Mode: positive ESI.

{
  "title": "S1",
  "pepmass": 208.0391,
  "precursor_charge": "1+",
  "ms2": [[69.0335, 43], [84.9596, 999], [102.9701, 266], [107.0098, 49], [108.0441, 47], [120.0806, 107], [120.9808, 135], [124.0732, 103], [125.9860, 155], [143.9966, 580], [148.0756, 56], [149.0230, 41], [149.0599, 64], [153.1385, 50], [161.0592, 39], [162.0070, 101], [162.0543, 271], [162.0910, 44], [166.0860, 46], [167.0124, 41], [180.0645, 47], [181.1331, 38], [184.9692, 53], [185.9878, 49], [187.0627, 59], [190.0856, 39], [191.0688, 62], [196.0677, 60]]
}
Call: Probably not a sample metabolite as such: calcium adduct ion, CaC7H10N3O2+. (p = 0.67). Retention time: 1.5 min.

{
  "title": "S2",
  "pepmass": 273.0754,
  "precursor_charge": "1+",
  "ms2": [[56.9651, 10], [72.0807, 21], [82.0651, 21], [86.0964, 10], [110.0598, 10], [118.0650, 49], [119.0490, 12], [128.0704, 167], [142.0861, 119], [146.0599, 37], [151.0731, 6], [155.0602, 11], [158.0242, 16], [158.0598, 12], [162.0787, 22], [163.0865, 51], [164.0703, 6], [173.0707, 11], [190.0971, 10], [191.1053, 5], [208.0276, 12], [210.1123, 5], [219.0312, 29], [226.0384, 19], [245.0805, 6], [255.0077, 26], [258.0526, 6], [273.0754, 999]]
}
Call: Ion formula probably C15H13O5+. This scan alone may not settle the call. Retention time: 1.3 min.

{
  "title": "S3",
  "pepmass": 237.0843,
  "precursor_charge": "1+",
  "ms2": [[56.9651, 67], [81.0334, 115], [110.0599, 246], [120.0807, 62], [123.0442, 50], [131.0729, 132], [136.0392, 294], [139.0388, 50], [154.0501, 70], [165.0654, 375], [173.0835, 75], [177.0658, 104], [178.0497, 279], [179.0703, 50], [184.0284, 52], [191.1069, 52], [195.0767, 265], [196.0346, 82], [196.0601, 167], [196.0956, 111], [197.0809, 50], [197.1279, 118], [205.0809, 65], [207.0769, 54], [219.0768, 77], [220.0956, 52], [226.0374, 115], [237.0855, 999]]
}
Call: Ion C9H14N2NaO4+, likely [M+Na]+ of C9H14N2O4; structure open. Another ion of the same compound would help confirm this. (p = 0.77). Retention time: 1.3 min.
Fragment ions: m/z 237.0855 C9H14N2NaO4+ (precursor); m/z 196.0601 C9H10NO4+ (H4NNa lost); m/z 195.0767 C9H11N2O3+ (H3NaO lost); m/z 178.0497 C9H8NO3+ (H6NNaO lost); m/z 177.0658 C9H9N2O2+ (H5NaO2 lost); m/z 165.0654 C8H9N2O2+ (CH5NaO2 lost); m/z 154.0501 C7H8NO3+ (C2H6NNaO lost); m/z 139.0388 C7H7O3+ (C2H7N2NaO lost); m/z 136.0392 C7H6NO2+; m/z 123.0442 C7H7O2+; m/z 120.0807 C8H10N+; m/z 110.0599 C6H8NO+; m/z 81.0334 C5H5O+

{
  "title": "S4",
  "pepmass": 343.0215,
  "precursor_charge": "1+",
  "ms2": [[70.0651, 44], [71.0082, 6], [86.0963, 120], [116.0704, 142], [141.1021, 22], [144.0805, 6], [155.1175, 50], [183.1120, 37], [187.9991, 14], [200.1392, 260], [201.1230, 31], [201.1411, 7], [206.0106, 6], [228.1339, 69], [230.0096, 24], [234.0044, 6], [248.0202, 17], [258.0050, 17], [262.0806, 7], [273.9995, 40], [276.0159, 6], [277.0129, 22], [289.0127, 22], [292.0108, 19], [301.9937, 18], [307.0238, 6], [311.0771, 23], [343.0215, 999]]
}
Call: By mass alone: 141.1021 C7H13N2O+, 116.0704 C5H10NO2+, 86.0963 C5H12N+, 70.0651 C4H8N+. Possible markers: 86.0963 (leucine or isoleucine immonium), 70.0651 (proline immonium). No confident formula. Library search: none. Retention time: 1.4 min.

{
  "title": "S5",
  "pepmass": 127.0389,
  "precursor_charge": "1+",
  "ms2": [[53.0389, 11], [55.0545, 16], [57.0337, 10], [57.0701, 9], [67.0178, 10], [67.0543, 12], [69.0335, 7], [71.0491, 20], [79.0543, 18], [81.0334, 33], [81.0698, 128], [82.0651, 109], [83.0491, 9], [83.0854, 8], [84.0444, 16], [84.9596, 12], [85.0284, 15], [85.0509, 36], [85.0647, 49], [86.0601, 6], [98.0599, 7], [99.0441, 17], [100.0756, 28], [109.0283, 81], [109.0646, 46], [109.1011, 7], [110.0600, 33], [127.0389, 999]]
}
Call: The ion is C6H7O3+. Retention time: 1.3 min.

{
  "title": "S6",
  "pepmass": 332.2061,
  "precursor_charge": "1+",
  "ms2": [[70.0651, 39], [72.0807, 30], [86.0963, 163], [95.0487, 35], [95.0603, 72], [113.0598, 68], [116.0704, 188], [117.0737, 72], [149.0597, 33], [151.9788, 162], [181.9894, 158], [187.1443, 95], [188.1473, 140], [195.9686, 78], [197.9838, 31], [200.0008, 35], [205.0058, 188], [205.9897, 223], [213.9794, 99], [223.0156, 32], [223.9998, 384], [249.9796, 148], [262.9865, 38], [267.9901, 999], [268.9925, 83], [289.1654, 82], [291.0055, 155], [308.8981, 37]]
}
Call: Ion formula probably C16H30NO6+. This scan alone may not settle the call. Some main peaks are unassigned, so the spectrum may be mixed. Retention time: 1.4 min.

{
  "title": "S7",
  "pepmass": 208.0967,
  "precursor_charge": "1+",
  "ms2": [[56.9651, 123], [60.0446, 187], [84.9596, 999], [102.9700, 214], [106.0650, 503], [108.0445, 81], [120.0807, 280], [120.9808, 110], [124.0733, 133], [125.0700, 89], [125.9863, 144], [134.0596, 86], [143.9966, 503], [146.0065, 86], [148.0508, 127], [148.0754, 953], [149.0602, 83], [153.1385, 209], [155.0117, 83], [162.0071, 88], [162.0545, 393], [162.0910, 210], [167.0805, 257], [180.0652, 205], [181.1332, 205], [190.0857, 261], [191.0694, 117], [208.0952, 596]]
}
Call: Ion C11H14NO3+, likely [M+H]+ of C11H13NO3; structure open. (p = 0.78). Retention time: 1.3 min.
Fragment ions: m/z 208.0952 C11H14NO3+ (precursor); m/z 191.0694 C11H11O3+ (NH3 lost); m/z 190.0857 C11H12NO2+ (H2O lost); m/z 180.0652 C9H10NO3+ (C2H4 lost); m/z 162.0910 C10H12NO+ (CH2O2 lost); m/z 162.0545 C9H8NO2+ (C2H6O lost); m/z 149.0602 C9H9O2+ (C2H5NO lost); m/z 148.0754 C9H10NO+ (C2H4O2 lost); m/z 148.0508 C9H8O2+•; m/z 134.0596 C8H8NO+ (C3H6O2 lost); m/z 120.0807 C8H10N+ (C3H4O3 lost); m/z 108.0445 C6H6NO+; m/z 106.0650 C7H8N+; m/z 60.0446 C2H6NO+
Structure candidates for C11H13NO3 [M+H]+, most likely first: 3-(4-acetamidophenyl)propanoic acid, CC(=O)Nc1ccc(CCC(=O)O)cc1 (9%); 3-(3-acetamidophenyl)propanoic acid, CC(=O)Nc1cccc(CCC(=O)O)c1 (5%); 7,8-dihydro-5H-pyrano[4,3-b]pyridin-7-ylmethyl acetate, CC(=O)OCC1Cc2ncccc2CO1 (4%); other (82%)

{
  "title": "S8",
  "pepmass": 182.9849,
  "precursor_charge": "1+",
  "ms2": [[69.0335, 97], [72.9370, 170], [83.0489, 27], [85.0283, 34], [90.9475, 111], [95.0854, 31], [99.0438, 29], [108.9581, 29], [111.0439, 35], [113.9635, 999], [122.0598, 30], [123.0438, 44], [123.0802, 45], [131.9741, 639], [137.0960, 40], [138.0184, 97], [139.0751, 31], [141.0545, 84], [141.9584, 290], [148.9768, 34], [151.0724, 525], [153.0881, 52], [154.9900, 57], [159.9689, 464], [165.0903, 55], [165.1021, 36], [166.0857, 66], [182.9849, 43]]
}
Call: Probably not a sample metabolite as such: iron adduct ion, FeC5H7N2O2+. This scan alone may not settle the call. (p = 0.92). Retention time: 1.4 min.

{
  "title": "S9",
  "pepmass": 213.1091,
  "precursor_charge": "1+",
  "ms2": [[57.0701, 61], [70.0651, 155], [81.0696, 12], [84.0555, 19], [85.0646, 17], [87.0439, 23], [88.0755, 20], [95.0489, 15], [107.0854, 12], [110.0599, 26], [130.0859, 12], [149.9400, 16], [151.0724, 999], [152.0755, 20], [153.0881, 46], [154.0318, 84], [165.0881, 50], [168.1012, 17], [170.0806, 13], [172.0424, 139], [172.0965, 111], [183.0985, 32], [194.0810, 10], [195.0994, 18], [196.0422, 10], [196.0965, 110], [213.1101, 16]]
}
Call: By mass alone: 172.0965 C8H14NO3+, 70.0651 C4H8N+, 57.0701 C4H9+. Possible markers: 70.0651 (proline immonium). No confident formula. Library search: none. Retention time: 1.4 min.

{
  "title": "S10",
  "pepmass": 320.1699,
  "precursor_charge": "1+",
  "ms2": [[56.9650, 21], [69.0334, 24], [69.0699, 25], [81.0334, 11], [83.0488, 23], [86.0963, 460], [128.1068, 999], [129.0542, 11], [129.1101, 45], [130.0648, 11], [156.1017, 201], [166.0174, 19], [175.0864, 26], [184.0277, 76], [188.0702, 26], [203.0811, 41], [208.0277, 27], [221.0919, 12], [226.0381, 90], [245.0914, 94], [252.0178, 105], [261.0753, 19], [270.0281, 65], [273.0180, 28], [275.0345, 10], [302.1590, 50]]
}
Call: Ion C14H26NO7+, likely [M+H]+ of C14H25NO7; structure open. (p = 0.76). Retention time: 1.5 min.
Fragment ions: m/z 302.1590 C14H24NO6+ (H2O lost); m/z 156.1017 C8H14NO2+; m/z 128.1068 C7H14NO+; m/z 86.0963 C5H12N+

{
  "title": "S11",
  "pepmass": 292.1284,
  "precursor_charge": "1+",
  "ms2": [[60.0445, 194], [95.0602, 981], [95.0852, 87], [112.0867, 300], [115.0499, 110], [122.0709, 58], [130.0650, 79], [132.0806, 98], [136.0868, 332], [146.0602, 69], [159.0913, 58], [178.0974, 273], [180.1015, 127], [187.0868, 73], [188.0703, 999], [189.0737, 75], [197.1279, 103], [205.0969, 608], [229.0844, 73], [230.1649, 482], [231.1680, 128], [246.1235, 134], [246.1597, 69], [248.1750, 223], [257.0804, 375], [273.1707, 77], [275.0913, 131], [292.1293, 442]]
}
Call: Tentatively NC(CO)C(=O)NC(Cc1c[nH]c2ccccc12)C(=O)O or a related isomer (C14H17N3O4, [M+H]+). Likely class: Carboxylic acids and derivatives. (p = 0.64). Retention time: 1.5 min.
Fragment ions: m/z 292.1293 C14H18N3O4+ (precursor); m/z 246.1235 C13H16N3O2+ (CH2O2 lost); m/z 205.0969 C11H13N2O2+ (C3H5NO2 lost); m/z 188.0703 C11H10NO2+; m/z 187.0868 C11H11N2O+; m/z 180.1015 C10H14NO2+; m/z 178.0974 C9H12N3O+; m/z 159.0913 C10H11N2+; m/z 146.0602 C9H8NO+; m/z 136.0868 C7H10N3+; m/z 132.0806 C9H10N+; m/z 130.0650 C9H8N+; m/z 122.0709 C6H8N3+; m/z 115.0499 C4H7N2O2+; m/z 112.0867 C5H10N3+; m/z 95.0852 C7H11+; m/z 95.0602 C5H7N2+; m/z 60.0445 C2H6NO+
Structure candidates for C14H17N3O4 [M+H]+, most likely first: NC(CO)C(=O)NC(Cc1c[nH]c2ccccc12)C(=O)O (64%); other (36%)

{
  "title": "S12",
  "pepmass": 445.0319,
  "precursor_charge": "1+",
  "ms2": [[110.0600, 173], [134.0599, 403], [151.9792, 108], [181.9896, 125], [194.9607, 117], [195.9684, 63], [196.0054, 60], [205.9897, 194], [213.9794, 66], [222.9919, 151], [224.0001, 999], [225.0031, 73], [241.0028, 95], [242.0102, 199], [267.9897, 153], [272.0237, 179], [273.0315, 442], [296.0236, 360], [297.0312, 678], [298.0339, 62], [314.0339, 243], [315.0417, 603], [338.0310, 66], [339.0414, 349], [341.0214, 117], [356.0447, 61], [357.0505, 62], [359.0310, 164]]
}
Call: Losses from the precursor: C3H2O3 to 359.0310. By mass alone: 110.0600 C6H8NO+. No confident formula. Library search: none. Retention time: 1.3 min.

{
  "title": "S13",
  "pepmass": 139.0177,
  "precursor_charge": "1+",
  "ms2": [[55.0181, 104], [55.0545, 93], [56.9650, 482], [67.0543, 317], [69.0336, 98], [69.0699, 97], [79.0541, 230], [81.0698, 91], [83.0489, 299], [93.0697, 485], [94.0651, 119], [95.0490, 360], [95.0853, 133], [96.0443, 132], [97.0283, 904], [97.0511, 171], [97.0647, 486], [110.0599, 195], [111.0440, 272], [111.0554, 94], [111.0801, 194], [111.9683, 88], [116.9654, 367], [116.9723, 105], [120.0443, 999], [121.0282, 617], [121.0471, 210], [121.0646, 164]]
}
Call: By mass alone: 55.0545 C4H7+. No confident formula. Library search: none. Retention time: 1.4 min.

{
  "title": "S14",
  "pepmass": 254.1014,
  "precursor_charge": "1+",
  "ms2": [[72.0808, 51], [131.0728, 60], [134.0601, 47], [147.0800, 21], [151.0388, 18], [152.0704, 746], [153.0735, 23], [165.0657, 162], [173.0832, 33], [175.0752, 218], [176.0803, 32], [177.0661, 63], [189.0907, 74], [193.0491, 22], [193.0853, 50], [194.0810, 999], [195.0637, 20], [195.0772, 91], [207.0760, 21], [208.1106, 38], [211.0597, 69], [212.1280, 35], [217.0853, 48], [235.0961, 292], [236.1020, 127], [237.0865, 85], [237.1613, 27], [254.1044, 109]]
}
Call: Losses from the precursor: C2H4O2 to 194.0810. By mass alone: 152.0704 C8H10NO2+, 72.0808 C4H10N+. Tentative formulas, best first: C12H16NO5+ (58% of fragment height). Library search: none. Retention time: 1.3 min.

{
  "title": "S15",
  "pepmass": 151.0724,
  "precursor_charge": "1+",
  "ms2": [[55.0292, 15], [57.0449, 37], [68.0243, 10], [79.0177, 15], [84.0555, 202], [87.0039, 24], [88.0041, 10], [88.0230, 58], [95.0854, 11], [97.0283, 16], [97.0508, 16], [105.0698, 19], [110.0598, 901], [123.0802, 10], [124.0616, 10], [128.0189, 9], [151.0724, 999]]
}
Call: Ion formula probably C7H12NaO2+. Another ion of the same compound would help confirm this. Retention time: 1.5 min.

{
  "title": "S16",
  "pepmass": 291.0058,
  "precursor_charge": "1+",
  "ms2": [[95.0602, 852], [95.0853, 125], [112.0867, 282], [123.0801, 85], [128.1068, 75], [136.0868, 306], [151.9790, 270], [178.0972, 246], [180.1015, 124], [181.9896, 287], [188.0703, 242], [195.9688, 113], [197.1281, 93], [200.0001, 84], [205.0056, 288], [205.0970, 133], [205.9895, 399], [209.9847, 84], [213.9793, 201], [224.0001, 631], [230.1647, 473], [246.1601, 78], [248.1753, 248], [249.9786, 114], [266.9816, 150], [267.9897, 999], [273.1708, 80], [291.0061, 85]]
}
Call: Probably not a sample metabolite as such: iron adduct ion, FeC11H11N2O4+. This scan alone may not settle the call. (p = 0.88). Retention time: 1.4 min.

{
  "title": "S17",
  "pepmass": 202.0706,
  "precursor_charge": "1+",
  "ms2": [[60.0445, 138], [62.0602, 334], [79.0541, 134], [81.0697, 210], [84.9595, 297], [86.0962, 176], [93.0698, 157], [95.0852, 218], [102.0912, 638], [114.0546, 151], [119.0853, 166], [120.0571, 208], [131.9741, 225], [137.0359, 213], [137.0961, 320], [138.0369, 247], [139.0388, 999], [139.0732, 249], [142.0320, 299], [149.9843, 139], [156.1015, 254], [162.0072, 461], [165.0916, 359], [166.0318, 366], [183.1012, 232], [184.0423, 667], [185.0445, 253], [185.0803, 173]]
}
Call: The ion is C8H12NO5+. Retention time: 1.4 min.

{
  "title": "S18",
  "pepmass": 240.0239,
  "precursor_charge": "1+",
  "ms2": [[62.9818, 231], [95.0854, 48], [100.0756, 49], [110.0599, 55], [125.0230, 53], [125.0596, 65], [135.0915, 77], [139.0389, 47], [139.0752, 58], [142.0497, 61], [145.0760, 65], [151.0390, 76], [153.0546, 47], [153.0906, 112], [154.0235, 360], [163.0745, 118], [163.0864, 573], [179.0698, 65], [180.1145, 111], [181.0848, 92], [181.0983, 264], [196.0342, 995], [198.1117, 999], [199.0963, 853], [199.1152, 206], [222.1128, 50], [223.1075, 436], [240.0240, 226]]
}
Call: Losses from the precursor: CO2 to 196.0342, C3H2O3 to 154.0235. No confident formula. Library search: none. Retention time: 1.3 min.

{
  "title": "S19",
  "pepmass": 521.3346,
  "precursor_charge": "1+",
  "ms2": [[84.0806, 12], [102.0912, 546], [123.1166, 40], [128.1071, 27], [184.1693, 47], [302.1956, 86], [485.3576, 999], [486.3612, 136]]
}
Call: Ion formula probably C30H46N2NaO4+. Another ion of the same compound would help confirm this. Some main peaks are unassigned, so the spectrum may be mixed. Retention time: 1.4 min.

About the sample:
Organism: Alternaria
Instrument: Q Exactive
Study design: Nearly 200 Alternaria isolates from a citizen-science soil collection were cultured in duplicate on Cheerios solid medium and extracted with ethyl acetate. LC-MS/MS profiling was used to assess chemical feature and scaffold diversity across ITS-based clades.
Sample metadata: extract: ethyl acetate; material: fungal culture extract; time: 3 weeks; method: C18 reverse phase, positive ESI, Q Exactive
Study: Chemical and Genetic Fungal Diversity
